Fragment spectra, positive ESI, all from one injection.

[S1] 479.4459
95.0856 : 329 (C7H11+)
97.1013 : 999 (C7H13+)
109.1011 : 184 (C8H13+)
111.1168 : 531 (C8H15+)
121.1014 : 95 (C9H13+)
123.1169 : 89 (C9H15+)
125.1325 : 125 (C9H17+)
137.1324 : 79 (C10H17+)
155.1425 : 125 (C10H19O+)
479.4458 : 391 (C31H59O3+ (precursor))
Best ion formula, uncertain: C31H59O3+. Confidence 0.82. Observed at 69.5 min.

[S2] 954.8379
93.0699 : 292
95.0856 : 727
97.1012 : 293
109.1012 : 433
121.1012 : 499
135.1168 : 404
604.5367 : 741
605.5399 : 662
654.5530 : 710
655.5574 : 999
The ion is C61H110NO6+. Class: Glycerolipids. What was isolated is the M+2 isotope of that ion. Confidence 0.93. Observed at 70.4 min.

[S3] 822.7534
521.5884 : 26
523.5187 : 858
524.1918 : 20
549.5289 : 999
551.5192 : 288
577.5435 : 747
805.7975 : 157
The ion is C51H100NO6+. This scan alone may not settle the call. Observed at 69.9 min.

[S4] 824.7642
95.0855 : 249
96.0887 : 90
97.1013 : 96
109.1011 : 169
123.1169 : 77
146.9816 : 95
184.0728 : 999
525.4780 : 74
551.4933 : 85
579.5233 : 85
By mass alone: 123.1169 C9H15+, 109.1011 C8H13+, 97.1013 C7H13+, 95.0855 C7H11+. No confident formula. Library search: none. Observed at 69.7 min.

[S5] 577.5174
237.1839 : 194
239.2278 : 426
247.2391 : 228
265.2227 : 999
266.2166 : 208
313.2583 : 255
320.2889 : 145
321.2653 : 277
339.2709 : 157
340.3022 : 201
The ion is C37H69O4+. This scan alone may not settle the call. Observed at 70.1 min.

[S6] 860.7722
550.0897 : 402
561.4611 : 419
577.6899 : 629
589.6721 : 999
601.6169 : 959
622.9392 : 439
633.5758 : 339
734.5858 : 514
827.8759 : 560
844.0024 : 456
Best ion formula, uncertain: C54H102NO6+. Observed at 69.4 min.

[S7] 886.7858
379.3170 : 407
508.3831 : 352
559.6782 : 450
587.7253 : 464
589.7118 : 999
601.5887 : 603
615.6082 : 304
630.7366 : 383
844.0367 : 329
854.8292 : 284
Best ion formula, uncertain: C56H104NO6+. Observed at 69.6 min.

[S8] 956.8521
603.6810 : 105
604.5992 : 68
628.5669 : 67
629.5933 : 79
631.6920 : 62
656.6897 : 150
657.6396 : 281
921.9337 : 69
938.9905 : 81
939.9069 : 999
Best ion formula, uncertain: C61H112NO6+. What was isolated is the M+2 isotope of that ion. Observed at 71.0 min.

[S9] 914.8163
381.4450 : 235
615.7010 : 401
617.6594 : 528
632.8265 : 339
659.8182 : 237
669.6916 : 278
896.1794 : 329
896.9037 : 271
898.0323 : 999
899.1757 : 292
Best ion formula, uncertain: C58H108NO6+. Observed at 70.4 min.

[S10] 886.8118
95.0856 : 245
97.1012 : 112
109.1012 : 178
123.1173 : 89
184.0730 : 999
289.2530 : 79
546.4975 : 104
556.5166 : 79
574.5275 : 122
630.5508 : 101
By mass alone: 123.1173 C9H15+, 109.1012 C8H13+, 97.1012 C7H13+, 95.0856 C7H11+. No confident formula. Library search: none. Observed at 71.0 min.

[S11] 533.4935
95.0857 : 316 (C7H11+)
97.1013 : 999 (C7H13+)
107.0855 : 67 (C8H11+)
109.1013 : 233 (C8H13+)
111.1168 : 398 (C8H15+)
121.1012 : 117 (C9H13+)
123.1169 : 113 (C9H15+)
125.1323 : 73 (C9H17+)
135.1167 : 116 (C10H15+)
533.4975 : 84 (C35H65O3+ (precursor))
Best ion formula, uncertain: C35H65O3+. Confidence 0.71. Observed at 70.5 min.

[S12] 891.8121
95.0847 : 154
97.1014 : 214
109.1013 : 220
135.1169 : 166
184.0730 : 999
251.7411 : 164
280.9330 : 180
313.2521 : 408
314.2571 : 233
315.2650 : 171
By mass alone: 135.1169 C10H15+, 109.1013 C8H13+, 97.1014 C7H13+. No confident formula. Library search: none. Observed at 70.6 min.

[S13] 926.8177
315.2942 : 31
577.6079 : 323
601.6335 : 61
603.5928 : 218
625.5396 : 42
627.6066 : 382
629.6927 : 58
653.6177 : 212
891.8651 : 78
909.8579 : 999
Best ion formula, uncertain: C59H108NO6+. Observed at 70.5 min.

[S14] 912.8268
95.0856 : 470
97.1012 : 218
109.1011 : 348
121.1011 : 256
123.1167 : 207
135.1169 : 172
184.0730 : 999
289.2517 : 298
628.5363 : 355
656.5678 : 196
By mass alone: 135.1169 C10H15+, 123.1167 C9H15+, 121.1011 C9H13+, 109.1011 C8H13+, 97.1012 C7H13+, 95.0856 C7H11+. No confident formula. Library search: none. Observed at 71.0 min.

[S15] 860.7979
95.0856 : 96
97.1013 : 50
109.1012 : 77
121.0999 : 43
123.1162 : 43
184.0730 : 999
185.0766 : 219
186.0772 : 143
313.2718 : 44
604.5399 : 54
By mass alone: 109.1012 C8H13+, 97.1013 C7H13+, 95.0856 C7H11+. No confident formula. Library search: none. Observed at 70.9 min.

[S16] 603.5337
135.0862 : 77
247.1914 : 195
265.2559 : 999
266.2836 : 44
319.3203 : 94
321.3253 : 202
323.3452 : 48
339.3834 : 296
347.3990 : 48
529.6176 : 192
The ion is C39H71O4+. This scan alone may not settle the call. Observed at 70.8 min.

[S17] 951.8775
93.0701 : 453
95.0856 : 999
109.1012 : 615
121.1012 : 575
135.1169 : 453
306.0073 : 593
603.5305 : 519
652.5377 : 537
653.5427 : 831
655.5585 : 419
By mass alone: 135.1169 C10H15+, 121.1012 C9H13+, 109.1012 C8H13+, 95.0856 C7H11+, 93.0701 C7H9+. No confident formula. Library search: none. Observed at 69.8 min.

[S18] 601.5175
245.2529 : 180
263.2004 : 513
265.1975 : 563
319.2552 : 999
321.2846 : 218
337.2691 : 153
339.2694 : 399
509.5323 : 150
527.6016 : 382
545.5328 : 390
Best ion formula, uncertain: C39H69O4+. This scan alone may not settle the call. Observed at 70.1 min.

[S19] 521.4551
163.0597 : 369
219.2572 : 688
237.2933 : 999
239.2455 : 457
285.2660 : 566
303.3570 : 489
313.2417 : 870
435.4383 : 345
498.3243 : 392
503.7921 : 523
The ion is C33H61O4+. This scan alone may not settle the call. Observed at 70.2 min.

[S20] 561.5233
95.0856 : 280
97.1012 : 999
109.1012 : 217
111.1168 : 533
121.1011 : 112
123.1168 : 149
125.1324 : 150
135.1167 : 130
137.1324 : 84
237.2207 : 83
Formula candidates: C37H69O3+ 0.85. Assuming C37H69O3+: fragment formulas: 237.2207 C16H29O+, 137.1324 C10H17+, 135.1167 C10H15+, 125.1324 C9H17+, 123.1168 C9H15+, 121.1011 C9H13+, 111.1168 C8H15+, 109.1012 C8H13+, 97.1012 C7H13+, 95.0856 C7H11+. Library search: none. Observed at 70.4 min.

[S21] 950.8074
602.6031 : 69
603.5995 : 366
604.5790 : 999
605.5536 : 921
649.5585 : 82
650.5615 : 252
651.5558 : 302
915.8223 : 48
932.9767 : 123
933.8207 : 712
Best ion formula, uncertain: C57H108NO9+. This scan alone may not settle the call. Observed at 69.5 min.

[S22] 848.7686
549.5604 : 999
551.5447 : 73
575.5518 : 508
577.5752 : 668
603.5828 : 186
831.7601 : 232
Best ion formula, uncertain: C53H102NO6+. This scan alone may not settle the call. Observed at 70.0 min.

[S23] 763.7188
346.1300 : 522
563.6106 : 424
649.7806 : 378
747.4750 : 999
Best ion formula, uncertain: C49H95O5+. This scan alone may not settle the call. Observed at 70.5 min.

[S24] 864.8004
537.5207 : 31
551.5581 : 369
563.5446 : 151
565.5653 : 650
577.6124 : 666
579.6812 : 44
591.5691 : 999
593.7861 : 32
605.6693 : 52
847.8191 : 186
Best ion formula, uncertain: C54H106NO6+. Observed at 71.0 min.

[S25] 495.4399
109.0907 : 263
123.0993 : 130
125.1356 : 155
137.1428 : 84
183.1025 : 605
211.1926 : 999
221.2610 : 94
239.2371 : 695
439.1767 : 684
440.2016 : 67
The ion is C31H59O4+. This scan alone may not settle the call. Observed at 70.4 min.

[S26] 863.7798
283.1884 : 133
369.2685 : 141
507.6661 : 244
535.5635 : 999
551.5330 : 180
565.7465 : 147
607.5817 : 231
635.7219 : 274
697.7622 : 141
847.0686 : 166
Best ion formula, uncertain: C53H103N2O6+. Another ion of the same compound would help confirm this. Observed at 70.0 min.

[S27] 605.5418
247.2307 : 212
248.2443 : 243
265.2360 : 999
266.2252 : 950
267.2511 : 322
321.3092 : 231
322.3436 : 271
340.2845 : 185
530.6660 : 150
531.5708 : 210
Best ion formula, uncertain: C39H71O4+. What was isolated is the M+2 isotope of that ion. Observed at 70.8 min.

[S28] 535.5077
93.0700 : 154 (C7H9+)
95.0855 : 999 (C7H11+)
97.1012 : 883 (C7H13+)
109.1011 : 719 (C8H13+)
111.1168 : 480 (C8H15+)
121.1012 : 519 (C9H13+)
123.1169 : 364 (C9H15+)
135.1167 : 540 (C10H15+)
137.1324 : 264 (C10H17+)
149.1323 : 205 (C11H17+)
Best ion formula, uncertain: C35H67O3+. Confidence 0.58. Observed at 69.7 min.

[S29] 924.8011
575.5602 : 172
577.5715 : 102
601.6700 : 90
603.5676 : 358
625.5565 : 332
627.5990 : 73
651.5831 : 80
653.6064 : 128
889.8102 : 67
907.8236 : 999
Best ion formula, uncertain: C59H106NO6+. Observed at 69.7 min.

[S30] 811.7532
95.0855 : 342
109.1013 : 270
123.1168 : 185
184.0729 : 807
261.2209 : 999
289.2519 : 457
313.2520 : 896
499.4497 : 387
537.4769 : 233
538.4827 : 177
By mass alone: 123.1168 C9H15+, 109.1013 C8H13+, 95.0855 C7H11+. No confident formula. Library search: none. Observed at 69.5 min.

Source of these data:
Sample origin: Homo sapiens
Instrument: LTQ Orbitrap Velos
Treatment: mock infection
Material: cultured lung cells, lipid extract
Time: 48 h
Extract: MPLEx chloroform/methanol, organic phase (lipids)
Strain: Calu-3
Method: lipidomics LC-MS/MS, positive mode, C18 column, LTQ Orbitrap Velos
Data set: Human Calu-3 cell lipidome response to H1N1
Keywords: omics, lipidomics, H7N9
Repository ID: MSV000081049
